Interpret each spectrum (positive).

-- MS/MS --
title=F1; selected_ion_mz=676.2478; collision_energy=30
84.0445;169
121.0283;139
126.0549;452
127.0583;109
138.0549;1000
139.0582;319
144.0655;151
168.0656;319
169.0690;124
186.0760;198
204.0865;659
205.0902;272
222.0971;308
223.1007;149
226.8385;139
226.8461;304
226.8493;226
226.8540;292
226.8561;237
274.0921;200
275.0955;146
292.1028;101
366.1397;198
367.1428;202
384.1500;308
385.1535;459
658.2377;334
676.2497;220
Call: [M+H]+ of C25H42N2O19: 3'-SLN, CC(=O)NC1C(O)OC(CO)C(OC2OC(CO)C(O)C(OC3(C(=O)O)CC(O)C(NC(C)=O)C(C(O)C(O)CO)O3)C2O)C1O, or an isomer much like it. What was isolated is the M+1 isotope of that ion.

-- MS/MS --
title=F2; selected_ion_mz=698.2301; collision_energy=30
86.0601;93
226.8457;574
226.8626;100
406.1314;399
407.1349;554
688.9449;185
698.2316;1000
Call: Composition C25H42N2NaO19+; not identified further. What was isolated is the M+1 isotope of that ion.

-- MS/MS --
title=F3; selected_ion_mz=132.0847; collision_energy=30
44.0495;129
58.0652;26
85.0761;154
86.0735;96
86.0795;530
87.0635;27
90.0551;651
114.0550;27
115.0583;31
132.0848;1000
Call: Ion C5H11N2O2+, likely [M+H]+ of C5H10N2O2; structure open. Class: Carboxylic acids and derivatives. What was isolated is the M+1 isotope of that ion.
